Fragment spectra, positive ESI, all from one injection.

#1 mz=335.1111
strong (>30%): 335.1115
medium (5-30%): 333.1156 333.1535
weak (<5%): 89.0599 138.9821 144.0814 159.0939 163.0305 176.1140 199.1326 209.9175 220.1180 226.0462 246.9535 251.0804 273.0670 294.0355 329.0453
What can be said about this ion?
By mass alone: 144.0814 C10H10N+, 89.0599 C4H9O2+. Eluted at 44 s.

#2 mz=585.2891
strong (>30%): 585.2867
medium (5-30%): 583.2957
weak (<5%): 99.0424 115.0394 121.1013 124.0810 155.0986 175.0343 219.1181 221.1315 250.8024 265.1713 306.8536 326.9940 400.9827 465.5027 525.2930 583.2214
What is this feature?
By mass alone: 115.0394 C5H7O3+. Eluted at 54 s.

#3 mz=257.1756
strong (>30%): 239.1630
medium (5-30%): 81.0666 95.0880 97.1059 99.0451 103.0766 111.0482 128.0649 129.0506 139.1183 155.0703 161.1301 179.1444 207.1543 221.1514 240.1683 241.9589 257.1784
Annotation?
Best ion formula, uncertain: C14H25O4+. Eluted at 157 s.

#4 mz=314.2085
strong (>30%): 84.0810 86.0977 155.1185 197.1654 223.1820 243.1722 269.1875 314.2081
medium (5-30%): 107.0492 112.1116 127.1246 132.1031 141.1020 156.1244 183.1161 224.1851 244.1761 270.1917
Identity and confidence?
C15H28N3O4+; most likely C15H27N3O4 as [M+H]+. No structure assigned. Likely class: Carboxylic acids and derivatives. Confidence 0.80. Eluted at 158 s.
Assigned peaks: 314.2081 C15H28N3O4+ (precursor) | 269.1875 C14H25N2O3+ (CH3NO lost) | 243.1722 C12H23N2O3+ (C3H5NO lost) | 223.1820 C13H23N2O+ (C2H5NO3 lost) | 197.1654 C11H21N2O+ (C4H7NO3 lost) | 155.1185 C8H15N2O+ (C7H13NO3 lost) | 141.1020 C7H13N2O+ (C8H15NO3 lost) | 132.1031 C6H14NO2+ (C9H14N2O2 lost) | 127.1246 C7H15N2+ (C8H13NO4 lost) | 112.1116 C7H14N+ | 107.0492 C7H7O+ | 86.0977 C5H12N+ | 84.0810 C5H10N+

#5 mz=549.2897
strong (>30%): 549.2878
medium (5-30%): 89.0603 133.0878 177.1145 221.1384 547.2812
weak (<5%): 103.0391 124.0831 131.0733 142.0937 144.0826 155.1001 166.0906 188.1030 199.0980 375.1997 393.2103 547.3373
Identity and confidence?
By mass alone: 144.0826 C10H10N+, 103.0391 C4H7O3+, 89.0603 C4H9O2+. Possible markers: 89.0603 (polyethylene glycol unit). Eluted at 165 s.

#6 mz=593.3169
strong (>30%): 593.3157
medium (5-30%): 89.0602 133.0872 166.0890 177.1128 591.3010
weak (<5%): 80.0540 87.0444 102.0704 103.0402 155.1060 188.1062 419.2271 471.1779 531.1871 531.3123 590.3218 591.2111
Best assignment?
By mass alone: 103.0402 C4H7O3+, 89.0602 C4H9O2+, 87.0444 C4H7O2+. Possible markers: 89.0602 (polyethylene glycol unit). Eluted at 166 s.

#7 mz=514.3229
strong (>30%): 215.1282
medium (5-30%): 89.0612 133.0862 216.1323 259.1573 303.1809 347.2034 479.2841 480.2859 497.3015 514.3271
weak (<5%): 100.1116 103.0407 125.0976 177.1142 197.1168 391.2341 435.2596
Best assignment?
C23H48NO11+; most likely C23H44O11 as [M+NH4]+. No structure assigned. Confidence 0.78. Eluted at 170 s.
Assigned peaks: 514.3271 C23H48NO11+ (precursor) | 497.3015 C23H45O11+ (NH3 lost) | 259.1573 C13H23O5+ | 215.1282 C11H19O4+ | 177.1142 C8H17O4+ | 133.0862 C6H13O3+ | 125.0976 C8H13O+ | 89.0612 C4H9O2+

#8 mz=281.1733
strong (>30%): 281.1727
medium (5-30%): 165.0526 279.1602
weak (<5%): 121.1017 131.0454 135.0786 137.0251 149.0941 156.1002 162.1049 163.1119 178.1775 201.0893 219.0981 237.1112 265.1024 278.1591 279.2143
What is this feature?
Tentative formulas, best first: C16H25O4+ (38% of fragment height). By mass alone: 121.1017 C9H13+. Eluted at 176 s.

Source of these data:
Organism: Homo sapiens
Acquired on: maXis
Preparation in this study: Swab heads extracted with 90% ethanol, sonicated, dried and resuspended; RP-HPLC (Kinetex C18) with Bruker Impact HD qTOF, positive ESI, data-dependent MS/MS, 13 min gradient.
Run details: extract: 90% ethanol; method: RP C18 LC-MS/MS positive, maXis qTOF; material: feces (swab extract)
Dataset: AMG 500 antibiotics 09222016
Tags: Fecal, American Gut, antibiotic
